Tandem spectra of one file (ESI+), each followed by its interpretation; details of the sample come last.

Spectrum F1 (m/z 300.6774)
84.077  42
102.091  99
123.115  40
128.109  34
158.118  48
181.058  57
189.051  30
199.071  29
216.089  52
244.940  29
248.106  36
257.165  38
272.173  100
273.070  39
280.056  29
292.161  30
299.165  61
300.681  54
No annotation. Observed at 108 s.

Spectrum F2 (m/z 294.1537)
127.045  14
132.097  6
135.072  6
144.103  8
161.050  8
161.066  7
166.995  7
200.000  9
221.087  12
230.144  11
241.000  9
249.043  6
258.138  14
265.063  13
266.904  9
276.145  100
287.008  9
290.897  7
Ion formula probably C12H24NO7+. This scan alone may not settle the call. Observed at 48 s.

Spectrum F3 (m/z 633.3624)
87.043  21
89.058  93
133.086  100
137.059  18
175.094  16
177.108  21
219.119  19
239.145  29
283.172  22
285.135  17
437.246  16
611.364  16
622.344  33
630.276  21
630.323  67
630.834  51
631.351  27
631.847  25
By mass alone: 133.086 C6H13O3+, 87.043 C4H7O2+. Often a marker: 133.086 (polyethylene glycol unit); isomers are possible. Observed at 143 s.

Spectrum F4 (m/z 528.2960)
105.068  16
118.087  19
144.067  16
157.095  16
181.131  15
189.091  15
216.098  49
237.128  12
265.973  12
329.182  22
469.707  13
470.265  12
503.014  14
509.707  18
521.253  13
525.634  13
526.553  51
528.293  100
No annotation. Observed at 125 s.

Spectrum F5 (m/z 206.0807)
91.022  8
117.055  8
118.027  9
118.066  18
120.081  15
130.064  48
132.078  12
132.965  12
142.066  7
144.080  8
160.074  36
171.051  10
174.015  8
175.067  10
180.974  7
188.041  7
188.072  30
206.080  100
Composition C11H12NO3+; not identified further. Observed at 134 s.

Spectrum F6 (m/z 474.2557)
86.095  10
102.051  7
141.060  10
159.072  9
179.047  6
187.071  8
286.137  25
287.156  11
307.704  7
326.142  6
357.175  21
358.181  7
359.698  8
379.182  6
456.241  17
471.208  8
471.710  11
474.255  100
No confident match or formula. Observed at 116 s.

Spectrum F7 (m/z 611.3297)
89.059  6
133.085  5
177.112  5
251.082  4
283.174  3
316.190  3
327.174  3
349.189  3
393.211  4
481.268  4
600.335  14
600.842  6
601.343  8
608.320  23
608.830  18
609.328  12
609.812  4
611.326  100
By mass alone: 133.085 C6H13O3+, 89.059 C4H9O2+. Often a marker: 133.085 (polyethylene glycol unit), 89.059 (polyethylene glycol unit); isomers are possible. Observed at 140 s.

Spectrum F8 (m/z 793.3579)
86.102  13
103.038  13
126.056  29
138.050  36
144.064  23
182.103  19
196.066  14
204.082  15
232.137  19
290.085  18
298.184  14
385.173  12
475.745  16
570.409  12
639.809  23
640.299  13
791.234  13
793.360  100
By mass alone: 144.064 C6H10NO3+, 103.038 C4H7O3+. Observed at 113 s.

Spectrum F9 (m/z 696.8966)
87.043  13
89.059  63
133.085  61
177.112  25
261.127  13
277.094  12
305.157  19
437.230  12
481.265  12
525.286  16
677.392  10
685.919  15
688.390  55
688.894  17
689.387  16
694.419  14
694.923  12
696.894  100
By mass alone: 89.059 C4H9O2+, 87.043 C4H7O2+. Often a marker: 89.059 (polyethylene glycol unit); isomers are possible. Observed at 144 s.

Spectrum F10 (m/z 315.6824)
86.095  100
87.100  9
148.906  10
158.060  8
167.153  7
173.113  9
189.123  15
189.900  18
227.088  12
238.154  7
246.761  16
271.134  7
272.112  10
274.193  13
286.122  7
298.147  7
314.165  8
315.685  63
By mass alone: 86.095 C5H12N+. Often a marker: 86.095 (leucine or isoleucine immonium); isomers are possible. Observed at 108 s.

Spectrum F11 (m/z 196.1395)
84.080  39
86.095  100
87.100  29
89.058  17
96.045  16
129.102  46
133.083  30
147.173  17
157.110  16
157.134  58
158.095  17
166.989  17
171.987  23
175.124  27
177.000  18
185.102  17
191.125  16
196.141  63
By mass alone: 86.095 C5H12N+, 84.080 C5H10N+. Often a marker: 86.095 (leucine or isoleucine immonium), 84.080 (lysine or pipecolate immonium); isomers are possible. Observed at 105 s.

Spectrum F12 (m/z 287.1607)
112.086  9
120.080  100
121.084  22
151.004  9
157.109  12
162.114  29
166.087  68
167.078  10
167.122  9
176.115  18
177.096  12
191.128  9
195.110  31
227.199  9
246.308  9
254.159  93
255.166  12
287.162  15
By mass alone: 120.080 C8H10N+. Often a marker: 120.080 (phenylalanine immonium); isomers are possible. Observed at 116 s.

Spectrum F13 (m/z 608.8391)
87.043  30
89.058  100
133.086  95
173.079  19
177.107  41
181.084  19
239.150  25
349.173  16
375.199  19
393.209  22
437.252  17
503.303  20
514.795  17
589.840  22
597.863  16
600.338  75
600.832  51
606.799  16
By mass alone: 133.086 C6H13O3+, 87.043 C4H7O2+. Often a marker: 133.086 (polyethylene glycol unit); isomers are possible. Observed at 141 s.

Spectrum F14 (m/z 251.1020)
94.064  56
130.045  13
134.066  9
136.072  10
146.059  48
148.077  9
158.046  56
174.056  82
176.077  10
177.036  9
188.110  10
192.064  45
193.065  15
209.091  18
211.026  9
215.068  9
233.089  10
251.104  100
Neutral losses: C2H2O to 209.091. By mass alone: 158.046 C7H4N5+. Observed at 126 s.

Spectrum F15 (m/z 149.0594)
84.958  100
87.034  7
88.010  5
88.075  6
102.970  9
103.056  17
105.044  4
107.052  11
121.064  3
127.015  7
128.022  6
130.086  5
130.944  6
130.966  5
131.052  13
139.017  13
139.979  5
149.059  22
Composition C9H9O2+; not identified further. This scan alone may not settle the call. Some main peaks are unassigned, so the spectrum may be mixed. Observed at 72 s.

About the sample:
Species: Mus musculus
MS platform: maXis
Dataset: CalTech murine model autism study
